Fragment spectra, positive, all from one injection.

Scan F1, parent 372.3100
57.0707	166	C4H9+
73.0291	179	C3H5O2+
89.0603	81
200.8065	44
283.2641	999	C18H35O2+ loss of C3H7NO2
344.1758	165
356.2108	454
357.2195	62
Ion formula probably C21H42NO4+. The call may need more than this one scan. Confidence 0.59. Retention time: 11.5 min.

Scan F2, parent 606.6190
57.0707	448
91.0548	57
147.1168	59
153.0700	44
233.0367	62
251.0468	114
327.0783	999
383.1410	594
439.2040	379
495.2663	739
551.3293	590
Low-mass fragments fit 91.0548 C7H7+, 57.0707 C4H9+. Retention time: 11.3 min.

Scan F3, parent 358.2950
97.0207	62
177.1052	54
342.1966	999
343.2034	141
Ion formula probably C20H40NO4+. Another ion of the same compound would help confirm this. Retention time: 11.5 min.

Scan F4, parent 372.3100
57.0707	88	C4H9+
73.0290	231	C3H5O2+
89.0602	142
107.0858	59	C8H11+
109.0719	59
120.8524	53
133.0866	103
135.0030	59
283.2634	999	C18H35O2+ loss of C3H7NO2
320.1382	56
344.1762	268
356.2122	621
Ion formula probably C21H42NO4+. The call may need more than this one scan. Confidence 0.63. Retention time: 11.4 min.

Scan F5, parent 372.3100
57.0708	84	C4H9+
71.0863	58	C5H11+
73.0290	222	C3H5O2+
83.0863	48	C6H11+
89.0600	153
90.9776	54
133.0862	58
144.8767	47
283.2632	999	C18H35O2+ loss of C3H7NO2
300.1496	43
327.2017	45
338.9242	43
344.1765	188
356.2119	452
Ion formula probably C21H42NO4+. The call may need more than this one scan. Confidence 0.61. Retention time: 11.3 min.

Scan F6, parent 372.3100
57.0707	98	C4H9+
71.0866	62	C5H11+
73.0291	281	C3H5O2+
89.0602	119
90.9382	51
133.0869	67
189.1655	54	C14H21+
192.9422	58
242.8788	50
283.2630	999	C18H35O2+ loss of C3H7NO2
318.1644	56
319.9825	62
344.1750	235
356.2125	607
Ion formula probably C21H42NO4+. The call may need more than this one scan. Confidence 0.64. Retention time: 11.2 min.

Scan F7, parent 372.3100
57.0706	56	C4H9+
73.0291	233	C3H5O2+
85.1018	42	C6H13+
87.9737	38
89.0604	174
133.0864	73
273.2836	42
283.2633	999	C18H35O2+ loss of C3H7NO2
327.2020	65
344.1760	218
356.2130	443
Ion formula probably C21H42NO4+. The call may need more than this one scan. Confidence 0.66. Retention time: 11.5 min.

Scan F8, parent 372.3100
50.9050	40
55.0550	51	C4H7+
57.0707	172	C4H9+
73.0291	238	C3H5O2+
89.0606	88
95.0862	51	C7H11+
133.0862	45
145.1209	52
159.8853	45
283.2628	999	C18H35O2+ loss of C3H7NO2
344.1750	285
356.2124	426
Ion formula probably C21H42NO4+. The call may need more than this one scan. Confidence 0.69. Retention time: 11.4 min.

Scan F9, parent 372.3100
57.0707	249	C4H9+
71.0863	123	C5H11+
73.0291	295	C3H5O2+
81.0703	61	C6H9+
89.0602	221
283.2632	999	C18H35O2+ loss of C3H7NO2
327.2012	99
331.7784	63
344.1757	253
356.2119	727
Ion formula probably C21H42NO4+. The call may need more than this one scan. Confidence 0.65. Retention time: 11.4 min.

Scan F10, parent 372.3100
57.0705	187	C4H9+
69.0708	44	C5H9+
71.0861	59	C5H11+
73.0289	112	C3H5O2+
89.0601	110
133.0857	54
202.0040	49
270.1052	50
283.2631	999	C18H35O2+ loss of C3H7NO2
327.2032	59
344.1743	204
346.6816	53
354.3137	44
356.2112	510
Ion formula probably C21H42NO4+. The call may need more than this one scan. Confidence 0.61. Retention time: 11.4 min.

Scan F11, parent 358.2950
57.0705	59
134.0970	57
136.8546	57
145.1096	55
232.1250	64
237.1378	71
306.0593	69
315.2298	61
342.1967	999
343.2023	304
Low-mass fragments fit 134.0970 C9H12N+, 57.0705 C4H9+. Retention time: 11.3 min.

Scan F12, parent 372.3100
55.0549	51	C4H7+
57.0706	99	C4H9+
73.0289	190	C3H5O2+
83.8993	56
89.0603	99
133.0859	85
251.7870	50
283.2632	999	C18H35O2+ loss of C3H7NO2
344.1754	239
356.2119	545
357.2180	64
Ion formula probably C21H42NO4+. The call may need more than this one scan. Confidence 0.64. Retention time: 11.3 min.

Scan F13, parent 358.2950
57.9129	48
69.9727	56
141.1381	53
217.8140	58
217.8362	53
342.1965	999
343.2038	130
Ion formula probably C20H40NO4+. Another ion of the same compound would help confirm this. Retention time: 11.4 min.

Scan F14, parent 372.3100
57.0707	178	C4H9+
67.0550	53	C5H7+
67.9846	46
71.0863	49	C5H11+
73.0291	237	C3H5O2+
89.0606	100
95.0859	64	C7H11+
133.0859	47
147.0207	43
274.9207	43
283.2636	999	C18H35O2+ loss of C3H7NO2
327.2010	72
344.1751	291
356.2133	436
Ion formula probably C21H42NO4+. The call may need more than this one scan. Confidence 0.63. Retention time: 11.3 min.

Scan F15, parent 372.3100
57.0706	102	C4H9+
73.0289	229	C3H5O2+
83.0862	63	C6H11+
89.0599	204
106.0845	48
179.8688	57
210.2459	51
216.9855	50
283.2634	999	C18H35O2+ loss of C3H7NO2
327.2004	64
344.1749	252
356.2126	495
370.0104	52
Ion formula probably C21H42NO4+. The call may need more than this one scan. Confidence 0.68. Retention time: 11.1 min.

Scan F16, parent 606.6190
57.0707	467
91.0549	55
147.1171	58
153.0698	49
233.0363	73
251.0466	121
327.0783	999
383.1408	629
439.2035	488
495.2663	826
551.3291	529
Low-mass fragments fit 147.1171 C11H15+, 91.0549 C7H7+, 57.0707 C4H9+. Retention time: 11.2 min.

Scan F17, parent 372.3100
50.9124	36
51.9231	48
57.0706	44	C4H9+
73.0291	171	C3H5O2+
89.0602	76
133.0862	64
283.2634	999	C18H35O2+ loss of C3H7NO2
327.2009	54
344.1764	192
356.2133	462
Ion formula probably C21H42NO4+. The call may need more than this one scan. Confidence 0.62. Retention time: 11.5 min.

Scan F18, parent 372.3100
57.0706	65	C4H9+
73.0290	117	C3H5O2+
89.0601	113
152.0042	43
173.0181	46
177.1141	45
283.2637	999	C18H35O2+ loss of C3H7NO2
327.1996	66
344.1750	216
356.2131	547
357.2153	58
Ion formula probably C21H42NO4+. The call may need more than this one scan. Confidence 0.66. Retention time: 11.3 min.

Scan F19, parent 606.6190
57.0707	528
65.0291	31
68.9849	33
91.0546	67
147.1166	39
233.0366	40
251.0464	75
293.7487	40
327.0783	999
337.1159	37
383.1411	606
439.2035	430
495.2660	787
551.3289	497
Low-mass fragments fit 91.0546 C7H7+, 57.0707 C4H9+. Retention time: 11.2 min.

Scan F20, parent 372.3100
57.0707	214	C4H9+
73.0290	100	C3H5O2+
81.0704	59	C6H9+
89.0602	262
137.0917	47
151.1197	45
154.0088	53
283.2636	999	C18H35O2+ loss of C3H7NO2
304.2589	51
327.2032	72
344.1764	239
355.1961	82
356.2122	568
Ion formula probably C21H42NO4+. The call may need more than this one scan. Confidence 0.68. Retention time: 11.2 min.

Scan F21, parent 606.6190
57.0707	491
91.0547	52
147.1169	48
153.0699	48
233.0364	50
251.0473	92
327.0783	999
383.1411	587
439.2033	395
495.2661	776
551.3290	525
Low-mass fragments fit 91.0547 C7H7+, 57.0707 C4H9+. Retention time: 11.2 min.

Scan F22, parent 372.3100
57.0707	114	C4H9+
71.0864	48	C5H11+
73.0290	243	C3H5O2+
85.1019	53	C6H13+
89.0601	108
105.9997	51
283.2631	999	C18H35O2+ loss of C3H7NO2
327.2025	60
344.1763	233
356.2119	577
Ion formula probably C21H42NO4+. The call may need more than this one scan. Confidence 0.66. Retention time: 11.6 min.

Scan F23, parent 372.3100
57.0707	117	C4H9+
60.9380	44
67.0547	65	C5H7+
73.0291	117	C3H5O2+
89.0602	56
97.1012	46	C7H13+
104.0854	48
111.9246	47
133.0863	73
283.2633	999	C18H35O2+ loss of C3H7NO2
327.2038	57
344.1752	269
356.2123	376
Ion formula probably C21H42NO4+. The call may need more than this one scan. Confidence 0.71. Retention time: 11.5 min.

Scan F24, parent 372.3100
57.0707	105	C4H9+
71.0864	79	C5H11+
73.0291	115	C3H5O2+
89.0601	109
133.0856	58
224.8181	56
282.7731	52
283.2635	999	C18H35O2+ loss of C3H7NO2
327.2019	50
344.1761	238
356.2126	530
357.2172	68
Ion formula probably C21H42NO4+. The call may need more than this one scan. Confidence 0.69. Retention time: 11.3 min.

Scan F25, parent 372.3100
56.8904	38
57.0707	46	C4H9+
71.0861	41	C5H11+
73.0292	185	C3H5O2+
89.0602	103
95.0862	71	C7H11+
205.0161	45
283.2629	999	C18H35O2+ loss of C3H7NO2
344.1761	260
356.2114	506
Ion formula probably C21H42NO4+. The call may need more than this one scan. Confidence 0.68. Retention time: 11.5 min.

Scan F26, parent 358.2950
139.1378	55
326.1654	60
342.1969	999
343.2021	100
Ion formula probably C20H40NO4+. Another ion of the same compound would help confirm this. Retention time: 11.4 min.

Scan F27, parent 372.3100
57.0707	70	C4H9+
73.0291	186	C3H5O2+
89.0602	95
90.9767	48
206.8355	43
283.2630	999	C18H35O2+ loss of C3H7NO2
344.1763	108
356.2116	528
Ion formula probably C21H42NO4+. The call may need more than this one scan. Confidence 0.60. Retention time: 11.2 min.

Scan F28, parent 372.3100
57.0707	128	C4H9+
72.9784	50
73.0291	343	C3H5O2+
89.0406	52
89.0602	113
92.9170	49
109.1229	58
237.7900	56
266.8527	58
283.2633	999	C18H35O2+ loss of C3H7NO2
327.2019	60
344.1761	230
356.2112	656
Ion formula probably C21H42NO4+. The call may need more than this one scan. Confidence 0.64. Retention time: 11.2 min.

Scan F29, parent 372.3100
57.0707	153	C4H9+
73.0291	174	C3H5O2+
89.0602	63
122.9844	40
133.0855	81
142.9952	47
283.2637	999	C18H35O2+ loss of C3H7NO2
327.2013	74
344.1760	225
356.2125	418
Ion formula probably C21H42NO4+. The call may need more than this one scan. Confidence 0.65. Retention time: 11.2 min.

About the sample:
Source: Papio
Acquired on: Q Exactive
Study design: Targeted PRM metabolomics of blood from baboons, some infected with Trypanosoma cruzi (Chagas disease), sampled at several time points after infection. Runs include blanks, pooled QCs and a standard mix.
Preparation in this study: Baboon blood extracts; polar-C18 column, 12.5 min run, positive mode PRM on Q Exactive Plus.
Sample: method: polar-C18, positive PRM, Q Exactive Plus; material: blood
Title: Massive UTEP BB Pos PRM 04192019
Repository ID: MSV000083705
